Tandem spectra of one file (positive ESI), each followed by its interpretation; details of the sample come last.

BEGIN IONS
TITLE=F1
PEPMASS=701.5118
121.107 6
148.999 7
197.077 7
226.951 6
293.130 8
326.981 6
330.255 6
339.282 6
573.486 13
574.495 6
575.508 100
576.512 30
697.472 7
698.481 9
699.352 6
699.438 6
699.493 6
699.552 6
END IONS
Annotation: Likely formula C39H73O8P ([M+H]+, ion C39H74O8P+). It comes off at 12.9 min.

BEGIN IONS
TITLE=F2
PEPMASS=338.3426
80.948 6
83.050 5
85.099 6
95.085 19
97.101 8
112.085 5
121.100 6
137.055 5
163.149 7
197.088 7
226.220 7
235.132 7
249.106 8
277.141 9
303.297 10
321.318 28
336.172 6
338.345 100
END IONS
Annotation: Small ions: 97.101 C7H13+, 95.085 C7H11+. No confident formula. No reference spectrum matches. It comes off at 12.9 min.

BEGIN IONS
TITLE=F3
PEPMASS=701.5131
79.054 7 C6H7+
95.090 6
132.990 6
137.059 9 C8H9O2+
148.998 5
155.009 7
181.087 7
313.272 10 C19H37O3+
335.879 5
544.460 6
559.520 6
573.503 13 C34H70O4P+
575.505 100 C37H67O4+
576.508 52 C37H68O4+•
577.506 14
698.482 7
699.418 18
699.622 7
END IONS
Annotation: Likely 1-palmitoyl-2-linoleoyl-glycero-3-phosphoethanol, CCCCCC=CCC=CCCCCCCCC(=O)OC(COC(=O)CCCCCCCCCCCCCCC)COP(=O)(O)OCC or a close isomer (C39H73O8P, [M+H]+). Likely class: Glycerophospholipids. (p = 0.74). It comes off at 12.9 min.
Candidates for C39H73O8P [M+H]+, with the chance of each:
- 1-palmitoyl-2-linoleoyl-glycero-3-phosphoethanol, CCCCCC=CCC=CCCCCCCCC(=O)OC(COC(=O)CCCCCCCCCCCCCCC)COP(=O)(O)OCC (21%)
- CCCCCC=CCC=CCCCCCCCC(=O)OCC(COP(=O)(O)OCC)OC(=O)CCCCCCCCCCCCCCC (6%)
- CCCCC=CCC=CCCCCCCCC(=O)OC(COC(=O)CCCCCCCCCCCCCCCC)COP(=O)(O)OCC (4%)
- CCCCCC=CCC=CCCCCCCCCCCCC(=O)OC(COC(=O)CCCCCCCCCCC)COP(=O)(O)OCC (4%)
- CCCCCCCC=CCCCCCCCC(=O)OCC(COP(=O)(O)OCC)OC(=O)CCCCCCCC=CCCCCCCC (4%)
- none of these (61%)

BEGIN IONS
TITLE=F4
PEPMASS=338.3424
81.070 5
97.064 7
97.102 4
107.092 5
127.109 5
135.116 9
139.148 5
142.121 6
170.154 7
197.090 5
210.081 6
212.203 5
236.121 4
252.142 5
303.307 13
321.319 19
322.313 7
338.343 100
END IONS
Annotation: Tentative composition C22H44NO+. It comes off at 13.0 min.

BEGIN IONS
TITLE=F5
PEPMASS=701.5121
121.100 5
123.043 8 C7H7O2+
148.996 5
161.141 5
209.078 5
245.224 5
247.246 5
279.125 5
558.328 5
573.488 6 C37H65O4+
575.505 100 C37H67O4+
576.506 20
577.510 11
697.470 5
698.487 8
699.494 5
699.554 5
701.521 5
END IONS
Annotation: Likely 1-palmitoyl-2-linoleoyl-glycero-3-phosphoethanol, CCCCCC=CCC=CCCCCCCCC(=O)OC(COC(=O)CCCCCCCCCCCCCCC)COP(=O)(O)OCC or a close isomer (C39H73O8P, [M+H]+). Likely class: Glycerophospholipids. (p = 0.74). It comes off at 13.0 min.
Candidates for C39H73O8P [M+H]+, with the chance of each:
- 1-palmitoyl-2-linoleoyl-glycero-3-phosphoethanol, CCCCCC=CCC=CCCCCCCCC(=O)OC(COC(=O)CCCCCCCCCCCCCCC)COP(=O)(O)OCC (15%)
- CCCCCC=CCCCCCCCC(=O)OCC(COP(=O)(O)OCC)OC(=O)CCCCCCCC=CCCCCCCCCC (6%)
- CCCCC=CCCCCCCCC(=O)OCC(COP(=O)(O)OCC)OC(=O)CCCCCCCCCC=CCCCCCCCC (6%)
- CCCC=CCCCCCCCC(=O)OCC(COP(=O)(O)OCC)OC(=O)CCCCCCCCCC=CCCCCCCCCC (5%)
- CCCCCCCC=CCCCCCCCC(=O)OCC(COP(=O)(O)OCC)OC(=O)CCCCCCCC=CCCCCCCC (5%)
- none of these (63%)

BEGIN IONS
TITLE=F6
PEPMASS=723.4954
95.085 5 C7H11+
97.065 5 C6H9O+
148.998 25 C2H7NaO4P+
167.007 7 C2H9NaO5P+
251.072 4
311.132 5
467.261 7
468.253 4
575.501 15
595.470 4
597.482 15
598.492 6 C37H67NaO4+•
599.516 6
601.510 9
685.439 13
686.437 4
721.486 15
723.497 100 C39H73NaO8P+ precursor
END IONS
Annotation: [M+Na]+ of C39H73O8P; a weak lead is 1-palmitoyl-2-linoleoyl-glycero-3-phosphoethanol, CCCCCC=CCC=CCCCCCCCC(=O)OC(COC(=O)CCCCCCCCCCCCCCC)COP(=O)(O)OCC or something close to it. (p = 0.57). It comes off at 13.0 min.
Candidates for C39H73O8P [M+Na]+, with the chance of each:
- 1-palmitoyl-2-linoleoyl-glycero-3-phosphoethanol, CCCCCC=CCC=CCCCCCCCC(=O)OC(COC(=O)CCCCCCCCCCCCCCC)COP(=O)(O)OCC (21%)
- CCCC=CCC=CCCCCCCCC(=O)OC(COC(=O)CCCCCCCCCCCCCCCCC)COP(=O)(O)OCC (10%)
- CCCCC=CCC=CCCCCCCCC(=O)OC(COC(=O)CCCCCCCCCCCCCCCC)COP(=O)(O)OCC (9%)
- CCCCCC=CCC=CCCCCCCCC(=O)OC(COC(=O)C(C)CCCCCCCCCCCCC)COP(=O)(O)OCC (5%)
- none of these (55%)

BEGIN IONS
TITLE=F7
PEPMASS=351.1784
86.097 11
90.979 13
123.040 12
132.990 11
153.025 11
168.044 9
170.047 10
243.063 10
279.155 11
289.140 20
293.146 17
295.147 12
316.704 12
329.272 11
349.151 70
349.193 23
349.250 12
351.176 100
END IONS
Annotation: Small ions: 86.097 C5H12N+. Often a marker: 86.097 (leucine or isoleucine immonium); isomers are possible. No confident formula. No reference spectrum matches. It comes off at 13.0 min.

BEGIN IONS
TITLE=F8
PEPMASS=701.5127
81.070 15 C6H9+
93.072 8
183.041 10 C5H12O5P+
209.079 7
240.244 7
253.107 12 C13H17O5+
267.122 7 C14H19O5+
313.271 11
572.460 8
573.506 16
575.504 100 C37H67O4+
576.502 42
577.506 12
671.378 10
680.565 7
698.476 10
699.376 10
699.544 8
END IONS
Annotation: Likely 1-palmitoyl-2-linoleoyl-glycero-3-phosphoethanol, CCCCCC=CCC=CCCCCCCCC(=O)OC(COC(=O)CCCCCCCCCCCCCCC)COP(=O)(O)OCC or a close isomer (C39H73O8P, [M+H]+). (p = 0.74). It comes off at 13.0 min.
Candidates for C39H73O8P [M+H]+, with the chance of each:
- 1-palmitoyl-2-linoleoyl-glycero-3-phosphoethanol, CCCCCC=CCC=CCCCCCCCC(=O)OC(COC(=O)CCCCCCCCCCCCCCC)COP(=O)(O)OCC (21%)
- CCCCCC=CCC=CCCCCCCCC(=O)OCC(COP(=O)(O)OCC)OC(=O)CCCCCCCCCCCCCCC (6%)
- CCCCCCCC=CCCCCCCCC(=O)OCC(COP(=O)(O)OCC)OC(=O)CCCCCCCC=CCCCCCCC (5%)
- CCCCC=CCC=CCCCCCCCC(=O)OC(COC(=O)CCCCCCCCCCCCCCCC)COP(=O)(O)OCC (3%)
- none of these (65%)

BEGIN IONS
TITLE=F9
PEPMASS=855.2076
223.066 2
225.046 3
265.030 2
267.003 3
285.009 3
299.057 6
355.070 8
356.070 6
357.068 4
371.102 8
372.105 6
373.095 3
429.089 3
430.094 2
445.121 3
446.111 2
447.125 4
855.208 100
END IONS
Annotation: Reads as siloxane background ion. A better scan would help confirm this. (p = 0.93). It comes off at 13.0 min.

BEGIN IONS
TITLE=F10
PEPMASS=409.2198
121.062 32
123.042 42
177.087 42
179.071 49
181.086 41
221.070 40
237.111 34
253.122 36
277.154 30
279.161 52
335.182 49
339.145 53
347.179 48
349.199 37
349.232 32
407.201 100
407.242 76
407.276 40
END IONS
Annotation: Precursor loses C2H4O2 to 349.199. No confident formula. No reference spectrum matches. It comes off at 13.1 min.

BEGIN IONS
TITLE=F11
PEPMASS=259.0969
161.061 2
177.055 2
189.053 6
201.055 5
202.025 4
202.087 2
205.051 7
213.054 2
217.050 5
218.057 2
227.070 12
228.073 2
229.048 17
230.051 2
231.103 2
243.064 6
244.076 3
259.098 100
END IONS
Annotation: Precursor loses CH4O to 227.070, C3H6 to 217.050, C2H6O to 213.054. No confident formula. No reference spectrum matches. It comes off at 13.1 min.

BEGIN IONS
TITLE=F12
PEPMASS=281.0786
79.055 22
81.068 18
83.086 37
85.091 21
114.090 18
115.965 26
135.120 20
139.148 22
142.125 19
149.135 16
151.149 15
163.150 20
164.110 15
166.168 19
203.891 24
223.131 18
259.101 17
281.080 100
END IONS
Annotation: Tentative composition C15H14NaO4+. Much of the strong signal is not assigned to this ion. It comes off at 13.1 min.

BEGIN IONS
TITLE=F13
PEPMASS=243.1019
131.048 24 C9H7O+
147.048 9
153.071 9
159.045 27 C10H7O2+ loss of C5H8O
160.048 12
169.067 8
172.055 9
173.058 16
175.040 10 C10H7O3+ loss of C5H8
177.054 15 C10H9O3+ loss of C5H6
185.060 11 C12H9O2+ loss of C3H6O
187.041 12
189.055 81 C11H9O3+ loss of C4H6
190.058 12
201.055 41 C12H9O3+ loss of C3H6
213.060 8
216.073 9
243.101 100 C15H15O3+ precursor
END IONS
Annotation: The ion is C15H15O3+. A better scan would help confirm this. (p = 0.98). It comes off at 13.1 min.
Candidates, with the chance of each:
- Auraptenol, C=C(C)C(O)Cc1c(OC)ccc2ccc(=O)oc12 as [M+H-H2O]+ (28%)
- Micromarin F, COc1ccc2ccc(=O)oc2c1CC=C(C)CO as [M+H-H2O]+ (10%)
- Meranzin, COc1ccc2ccc(=O)oc2c1CC(O)C(C)(C)O as [M+H-2H2O]+ (4%)
- none of these (58%)

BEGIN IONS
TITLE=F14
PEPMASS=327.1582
123.043 5
137.062 3
184.057 3
203.033 4 C11H7O4+
227.075 4
239.070 23 C15H11O3+ loss of C5H12O
241.052 5
253.087 9 C16H13O3+ loss of C4H10O
255.064 6 C15H11O4+ loss of C5H12
261.895 6
263.887 5
271.097 22 C16H15O4+ loss of C4H8
285.112 10 C17H17O4+ loss of C3H6
297.113 15 C18H17O4+ loss of C2H6
311.129 4 C19H19O4+ loss of CH4
325.119 4
325.162 5
327.160 100 C20H23O4+ precursor
END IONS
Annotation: Tentative composition C20H23O4+. (p = 0.81). It comes off at 13.2 min.

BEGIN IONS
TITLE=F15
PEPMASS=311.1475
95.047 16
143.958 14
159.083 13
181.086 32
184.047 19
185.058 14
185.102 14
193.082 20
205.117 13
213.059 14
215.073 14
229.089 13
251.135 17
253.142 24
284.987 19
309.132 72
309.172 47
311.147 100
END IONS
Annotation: Tentative composition C14H24NaO6+. A better scan would help confirm this. It comes off at 13.2 min.

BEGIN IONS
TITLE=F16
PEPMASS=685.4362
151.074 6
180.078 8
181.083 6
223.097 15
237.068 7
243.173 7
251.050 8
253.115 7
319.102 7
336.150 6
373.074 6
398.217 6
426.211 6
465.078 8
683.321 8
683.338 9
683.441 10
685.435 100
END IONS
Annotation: Tentative composition C42H63NaO4P+. This ion alone may not settle the call. It comes off at 13.2 min.

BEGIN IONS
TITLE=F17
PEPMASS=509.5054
226.218 16
251.067 14
253.261 11
254.247 100 C16H32NO+
255.255 19
265.081 12
271.276 21 C16H35N2O+
281.081 17
282.080 9
282.280 84 C18H36NO+
299.091 10
299.309 27
309.323 9
310.308 26
485.812 13
507.250 10
507.284 13
509.503 99 C32H65N2O2+ precursor
END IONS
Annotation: Tentative composition C32H65N2O2+. A better scan would help confirm this. (p = 0.73). It comes off at 13.2 min.
Candidates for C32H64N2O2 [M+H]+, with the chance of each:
- N-[2-(tetradecanoylamino)ethyl]hexadecanamide, CCCCCCCCCCCCCCCC(=O)NCCNC(=O)CCCCCCCCCCCCC (9%)
- N-[4-(tetradecanoylamino)butyl]tetradecanamide, CCCCCCCCCCCCCC(=O)NCCCCNC(=O)CCCCCCCCCCCCC (3%)
- none of these (88%)

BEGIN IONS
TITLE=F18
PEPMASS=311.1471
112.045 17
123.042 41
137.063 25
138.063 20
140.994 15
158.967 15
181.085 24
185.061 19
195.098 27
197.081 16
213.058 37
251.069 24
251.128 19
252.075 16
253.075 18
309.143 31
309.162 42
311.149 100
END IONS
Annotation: No confident formula. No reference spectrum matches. It comes off at 13.2 min.

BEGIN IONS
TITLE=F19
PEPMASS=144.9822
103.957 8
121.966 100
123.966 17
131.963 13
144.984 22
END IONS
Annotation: Reads as inorganic or metal-containing ion. (p = 0.80). It comes off at 13.2 min.

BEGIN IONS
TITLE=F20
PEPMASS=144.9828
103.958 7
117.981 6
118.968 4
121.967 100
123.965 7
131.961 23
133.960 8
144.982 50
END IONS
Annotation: Reads as inorganic or metal-containing ion. (p = 0.80). It comes off at 13.2 min.

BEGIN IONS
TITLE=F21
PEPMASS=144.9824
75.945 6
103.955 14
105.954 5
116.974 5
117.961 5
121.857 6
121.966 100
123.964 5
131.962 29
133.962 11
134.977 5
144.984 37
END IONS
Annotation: Reads as inorganic or metal-containing ion. (p = 0.80). It comes off at 13.2 min.

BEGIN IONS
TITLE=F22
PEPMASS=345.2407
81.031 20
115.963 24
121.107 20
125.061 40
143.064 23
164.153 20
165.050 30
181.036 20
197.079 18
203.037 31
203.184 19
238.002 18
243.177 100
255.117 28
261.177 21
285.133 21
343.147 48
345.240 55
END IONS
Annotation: Tentative composition C20H34NaO3+. A better scan would help confirm this. Much of the strong signal is not assigned to this ion. It comes off at 13.3 min.

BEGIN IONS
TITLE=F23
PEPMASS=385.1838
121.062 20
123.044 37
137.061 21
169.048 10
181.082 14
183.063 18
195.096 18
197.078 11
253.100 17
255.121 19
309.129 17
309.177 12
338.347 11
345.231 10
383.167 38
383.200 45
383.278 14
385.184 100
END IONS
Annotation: Small ions: 123.044 C7H7O2+. No confident formula. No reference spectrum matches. It comes off at 13.3 min.

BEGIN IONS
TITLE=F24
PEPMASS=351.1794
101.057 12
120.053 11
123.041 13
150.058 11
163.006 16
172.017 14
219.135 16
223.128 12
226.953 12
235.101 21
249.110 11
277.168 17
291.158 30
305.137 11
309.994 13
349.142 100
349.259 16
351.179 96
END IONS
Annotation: Tentative composition C17H28NaO6+. A better scan would help confirm this. It comes off at 13.3 min.

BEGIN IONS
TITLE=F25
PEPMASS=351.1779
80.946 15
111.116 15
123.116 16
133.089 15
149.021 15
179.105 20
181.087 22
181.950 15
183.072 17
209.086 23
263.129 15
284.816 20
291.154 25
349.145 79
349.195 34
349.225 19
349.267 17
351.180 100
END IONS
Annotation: Small ions: 123.116 C9H15+, 111.116 C8H15+. No confident formula. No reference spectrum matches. It comes off at 13.3 min.

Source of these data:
Mass spectrometer: maXis 4G
Sample: run type: blank; method: maXis 4G LC-MS
Title: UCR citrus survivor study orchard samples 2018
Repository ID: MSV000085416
